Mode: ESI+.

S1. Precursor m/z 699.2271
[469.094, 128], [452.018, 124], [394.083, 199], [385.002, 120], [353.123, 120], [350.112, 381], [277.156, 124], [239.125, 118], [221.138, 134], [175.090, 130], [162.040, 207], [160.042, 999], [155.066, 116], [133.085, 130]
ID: [M+H]+ of C32H38N6O8S2; probably CC1(C)SC(C(NC(=O)C(N)c2ccccc2)C(=O)NC(C(=O)NC2C(=O)N3C2SC(C)(C)C3C(=O)O)c2ccccc2)NC1C(=O)O or a near isomer. tR 3.7 min.
Peak assignments: 175.090 C7H15N2OS+; 160.042 C6H10NO2S+; 155.066 C3H11N2O5+
Structure candidates for C32H38N6O8S2 [M+H]+, most likely first: CC1(C)SC(C(NC(=O)C(N)c2ccccc2)C(=O)NC(C(=O)NC2C(=O)N3C2SC(C)(C)C3C(=O)O)c2ccccc2)NC1C(=O)O 0.71; something else 0.29

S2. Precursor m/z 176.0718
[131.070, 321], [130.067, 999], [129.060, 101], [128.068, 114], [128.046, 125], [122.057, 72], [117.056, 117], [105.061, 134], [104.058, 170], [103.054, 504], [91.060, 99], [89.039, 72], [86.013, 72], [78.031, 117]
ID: Ion formula probably C10H10NO2+. May be an in-source fragment. tR 3.8 min.

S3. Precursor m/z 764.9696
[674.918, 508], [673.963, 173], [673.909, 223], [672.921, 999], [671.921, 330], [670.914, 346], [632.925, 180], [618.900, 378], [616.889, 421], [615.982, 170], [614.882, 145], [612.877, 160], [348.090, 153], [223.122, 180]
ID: Losses from the precursor: C3H9NO2 to 673.909, C5H8O4 to 632.925. No confident formula. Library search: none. tR 5.1 min.

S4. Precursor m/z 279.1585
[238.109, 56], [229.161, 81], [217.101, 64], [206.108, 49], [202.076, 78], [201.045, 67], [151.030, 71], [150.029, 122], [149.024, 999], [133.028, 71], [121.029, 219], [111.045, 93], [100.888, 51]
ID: Ion C16H23O4+, likely [M+H]+ of C16H22O4; structure open. Likely class: Benzene and substituted derivatives. tR 7.3 min.
Peak assignments: 149.024 C8H5O3+; 133.028 C8H5O2+; 121.029 C7H5O2+; 111.045 C6H7O2+
Structure candidates for C16H22O4 [M+H]+, most likely first: Butyl isobutyl phthalate, CCCCOC(=O)c1ccccc1C(=O)OCC(C)C 0.14; Octyl hydrogen phthalate, CCCCCCCCOC(=O)c1ccccc1C(=O)O 0.10; Dibutyl phthalate, CCCCOC(=O)c1ccccc1C(=O)OCCCC 0.08; something else 0.68

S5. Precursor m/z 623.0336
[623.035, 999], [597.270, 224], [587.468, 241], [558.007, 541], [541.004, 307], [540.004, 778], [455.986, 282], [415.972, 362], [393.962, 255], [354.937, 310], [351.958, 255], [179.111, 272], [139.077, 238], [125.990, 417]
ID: By mass alone: 139.077 C8H11O2+. No confident formula. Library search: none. tR 7.8 min.

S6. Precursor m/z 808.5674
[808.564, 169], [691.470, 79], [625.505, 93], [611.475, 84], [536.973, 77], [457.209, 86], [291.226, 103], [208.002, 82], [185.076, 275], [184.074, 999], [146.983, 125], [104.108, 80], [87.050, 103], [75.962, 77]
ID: Ion C42H83NO11P+, likely [M+H]+ of C42H82NO11P; structure open. Likely class: Glycerophospholipids. tR 7.8 min.
Peak assignments: 808.564 C42H83NO11P+ precursor; 691.470 C40H68O7P+; 625.505 C37H69O7+; 184.074 C5H15NO4P+; 104.108 C5H14NO+
Structure candidates, most likely first: CCCCCCCCCCCCCCCC(=O)OCC(COP(=O)([O-])OCC[N+](C)(C)C)OC(=O)CCCCCCCC1OOC(CCCCCCCC)O1 as [M+H]+ 0.41; CCCCCCCCCCCCCCCC(=O)OCC(COP(=O)(O)OCC[N+](C)(C)C)OC(=O)CCCCCCCC1OOOC1CCCCCCCC as [M]+ 0.04; something else 0.55

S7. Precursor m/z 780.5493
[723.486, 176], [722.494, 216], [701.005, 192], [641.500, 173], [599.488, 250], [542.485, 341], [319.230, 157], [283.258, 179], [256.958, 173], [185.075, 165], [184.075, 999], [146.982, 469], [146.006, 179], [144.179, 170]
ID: Ion formula probably C44H79NO8P+. A better scan would help confirm this. tR 8.1 min.

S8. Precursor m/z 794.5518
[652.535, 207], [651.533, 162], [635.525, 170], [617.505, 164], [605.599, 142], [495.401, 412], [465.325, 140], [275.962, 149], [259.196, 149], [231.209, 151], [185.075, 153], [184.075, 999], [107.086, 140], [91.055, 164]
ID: By mass alone: 107.086 C8H11+, 91.055 C7H7+. Possible markers: 91.055 (benzyl or tropylium). No confident formula. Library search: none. tR 8.6 min.

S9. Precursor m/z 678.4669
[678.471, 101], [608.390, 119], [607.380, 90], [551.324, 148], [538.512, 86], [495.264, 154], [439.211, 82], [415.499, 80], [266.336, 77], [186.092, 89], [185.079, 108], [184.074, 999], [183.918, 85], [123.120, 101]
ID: Tentatively the lipid PC 27:1;O (C35H68NO9P, [M+H]+). A better scan would help confirm this. tR 8.6 min.
Peak assignments: 678.471 C35H69NO9P+ precursor; 608.390 C30H59NO9P+; 439.211 C19H36O9P+; 186.092 C12H12NO+; 184.074 C5H15NO4P+

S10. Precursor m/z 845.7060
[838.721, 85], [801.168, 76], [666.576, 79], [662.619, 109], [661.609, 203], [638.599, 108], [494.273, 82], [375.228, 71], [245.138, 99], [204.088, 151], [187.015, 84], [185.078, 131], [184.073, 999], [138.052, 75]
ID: Tentatively the lipid PC O-40:2 (C48H94NO7P, [M+NH4]+). A better scan would help confirm this. tR 8.8 min.
Peak assignments: 666.576 C37H81NO6P+; 184.073 C5H15NO4P+

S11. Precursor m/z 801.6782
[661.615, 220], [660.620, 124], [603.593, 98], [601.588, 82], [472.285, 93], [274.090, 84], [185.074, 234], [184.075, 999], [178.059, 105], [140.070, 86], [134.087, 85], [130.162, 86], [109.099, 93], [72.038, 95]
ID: Tentatively the lipid SM 41:1;O2 (C46H93N2O6P, [M+H]+). A better scan would help confirm this. tR 8.8 min.
Peak assignments: 140.070 C7H10NO2+

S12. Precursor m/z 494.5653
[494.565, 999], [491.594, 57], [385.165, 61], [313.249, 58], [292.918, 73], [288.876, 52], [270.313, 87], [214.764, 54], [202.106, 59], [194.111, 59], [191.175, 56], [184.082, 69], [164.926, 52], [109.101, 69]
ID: Ion formula probably C34H72N+. tR 9.0 min.

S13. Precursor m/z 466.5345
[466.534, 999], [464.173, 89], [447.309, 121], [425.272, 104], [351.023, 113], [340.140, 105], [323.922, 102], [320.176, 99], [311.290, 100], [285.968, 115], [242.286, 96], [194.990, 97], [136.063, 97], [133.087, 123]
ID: Ion formula probably C32H68N+. tR 9.4 min.

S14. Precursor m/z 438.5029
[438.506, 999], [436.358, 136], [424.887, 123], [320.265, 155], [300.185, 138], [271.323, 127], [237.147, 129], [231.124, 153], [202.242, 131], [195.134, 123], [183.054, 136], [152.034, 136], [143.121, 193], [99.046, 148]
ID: Ion formula probably C30H64N+. A better scan would help confirm this. Some main peaks are unassigned, so the spectrum may be mixed. tR 9.7 min.

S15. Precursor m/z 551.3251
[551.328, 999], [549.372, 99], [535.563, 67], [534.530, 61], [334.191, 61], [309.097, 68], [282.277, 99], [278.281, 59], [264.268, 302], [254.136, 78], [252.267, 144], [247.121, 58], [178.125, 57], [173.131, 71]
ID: No confident formula. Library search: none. tR 9.7 min.

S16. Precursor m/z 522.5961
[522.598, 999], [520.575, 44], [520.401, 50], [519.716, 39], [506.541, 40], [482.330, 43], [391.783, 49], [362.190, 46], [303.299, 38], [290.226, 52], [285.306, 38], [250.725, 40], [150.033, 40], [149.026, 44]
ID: Ion formula probably C36H76N+. tR 9.8 min.

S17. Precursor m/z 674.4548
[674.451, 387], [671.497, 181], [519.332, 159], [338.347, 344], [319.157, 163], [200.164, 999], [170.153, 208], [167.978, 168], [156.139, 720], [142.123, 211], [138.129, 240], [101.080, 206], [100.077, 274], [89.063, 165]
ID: By mass alone: 156.139 C9H18NO+, 142.123 C8H16NO+, 100.077 C5H10NO+. No confident formula. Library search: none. tR 10.0 min.

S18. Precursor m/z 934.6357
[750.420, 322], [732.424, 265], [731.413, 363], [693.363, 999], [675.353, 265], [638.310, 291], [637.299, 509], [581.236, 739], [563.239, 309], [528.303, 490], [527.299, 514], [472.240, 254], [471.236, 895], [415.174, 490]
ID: Ion formula probably C56H88NO10+. This ion alone may not settle the call. tR 10.1 min.
Peak assignments: 750.420 C43H60NO10+; 693.363 C40H53O10+; 637.299 C36H45O10+; 581.236 C32H37O10+; 527.299 C31H43O7+; 415.174 C23H27O7+

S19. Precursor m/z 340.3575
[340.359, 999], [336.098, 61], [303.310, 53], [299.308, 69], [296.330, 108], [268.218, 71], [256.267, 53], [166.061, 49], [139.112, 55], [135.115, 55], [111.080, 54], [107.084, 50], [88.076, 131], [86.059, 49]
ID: Ion formula probably C22H46NO+. tR 10.2 min.

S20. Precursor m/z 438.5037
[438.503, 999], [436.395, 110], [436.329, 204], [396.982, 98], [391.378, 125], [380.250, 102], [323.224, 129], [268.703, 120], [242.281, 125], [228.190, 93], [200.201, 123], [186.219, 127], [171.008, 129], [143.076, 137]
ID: Ion formula probably C30H64N+. A better scan would help confirm this. tR 10.2 min.

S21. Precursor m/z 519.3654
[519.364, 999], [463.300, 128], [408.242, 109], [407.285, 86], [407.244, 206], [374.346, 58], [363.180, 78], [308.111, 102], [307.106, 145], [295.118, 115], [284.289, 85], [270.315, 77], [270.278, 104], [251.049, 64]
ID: Losses from the precursor: C4H8 to 463.300. No confident formula. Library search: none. tR 10.4 min.

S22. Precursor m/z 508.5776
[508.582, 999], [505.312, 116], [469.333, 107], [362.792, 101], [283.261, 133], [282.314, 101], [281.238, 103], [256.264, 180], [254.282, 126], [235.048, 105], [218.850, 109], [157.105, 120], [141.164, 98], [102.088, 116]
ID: Ion formula probably C35H74N+. A better scan would help confirm this. tR 10.6 min.

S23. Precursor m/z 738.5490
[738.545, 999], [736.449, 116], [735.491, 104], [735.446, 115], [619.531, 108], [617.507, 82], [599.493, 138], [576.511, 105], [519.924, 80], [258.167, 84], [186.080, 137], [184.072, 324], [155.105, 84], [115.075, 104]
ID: No confident formula. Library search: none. tR 10.6 min.

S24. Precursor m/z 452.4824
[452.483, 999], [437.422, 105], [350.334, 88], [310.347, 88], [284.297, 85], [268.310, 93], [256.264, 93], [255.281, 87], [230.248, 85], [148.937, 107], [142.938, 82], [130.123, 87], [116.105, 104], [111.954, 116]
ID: Ion formula probably C30H62NO+. A better scan would help confirm this. tR 10.8 min.

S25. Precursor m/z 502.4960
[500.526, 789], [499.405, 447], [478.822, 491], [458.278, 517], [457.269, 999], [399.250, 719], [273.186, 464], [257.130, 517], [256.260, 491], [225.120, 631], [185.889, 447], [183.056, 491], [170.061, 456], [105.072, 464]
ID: Ion formula probably C32H65NNaO+. This ion alone may not settle the call. Some main peaks are unassigned, so the spectrum may be mixed. tR 10.8 min.

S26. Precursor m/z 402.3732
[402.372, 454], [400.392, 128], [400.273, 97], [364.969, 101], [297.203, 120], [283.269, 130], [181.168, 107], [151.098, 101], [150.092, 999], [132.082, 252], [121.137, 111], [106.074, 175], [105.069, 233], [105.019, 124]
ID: Ion formula probably C27H48NO+. tR 10.8 min.
Peak assignments: 402.372 C27H48NO+ precursor; 150.092 C9H12NO+; 132.082 C9H10N+; 105.069 C8H9+

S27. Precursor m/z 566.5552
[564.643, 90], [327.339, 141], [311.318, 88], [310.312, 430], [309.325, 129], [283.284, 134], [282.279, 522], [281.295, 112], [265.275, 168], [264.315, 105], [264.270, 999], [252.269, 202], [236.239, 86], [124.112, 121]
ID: Tentatively the lipid Cer 36:1;O2 (C36H71NO3, [M+H]+). A better scan would help confirm this. tR 11.0 min.
Peak assignments: 310.312 C20H40NO+; 282.279 C18H36NO+; 264.270 C18H34N+; 252.269 C17H34N+; 236.239 C16H30N+; 124.112 C8H14N+

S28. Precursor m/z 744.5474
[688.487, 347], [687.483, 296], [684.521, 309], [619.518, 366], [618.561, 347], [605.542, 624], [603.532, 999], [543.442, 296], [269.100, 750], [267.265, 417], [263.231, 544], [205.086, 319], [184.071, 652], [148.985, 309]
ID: Losses from the precursor: C4H8 to 688.487, C2H8NO4P to 603.532. No confident formula. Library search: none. tR 11.2 min.

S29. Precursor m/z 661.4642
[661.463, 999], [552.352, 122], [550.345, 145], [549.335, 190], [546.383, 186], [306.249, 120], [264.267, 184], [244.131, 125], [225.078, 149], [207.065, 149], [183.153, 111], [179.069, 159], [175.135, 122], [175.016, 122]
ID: Ion formula probably C37H66NaO8+. This spectrum alone may not be enough to confirm it. tR 11.3 min.

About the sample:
Source given for the study: Homo sapiens
MS platform: maXis
Study design: Cystic fibrosis bacterial and fungal isolates were grown in artificial sputum medium in plate format and profiled by LC-MS/MS. The design is a collection of isolates with blanks and mixed-culture controls, not a designed comparison.
Preparation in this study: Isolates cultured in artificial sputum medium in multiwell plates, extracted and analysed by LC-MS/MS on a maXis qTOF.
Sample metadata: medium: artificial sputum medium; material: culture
Dataset: CF Strains ASM Media
Keywords: Cystic Fibrosis, isolates, pathogen
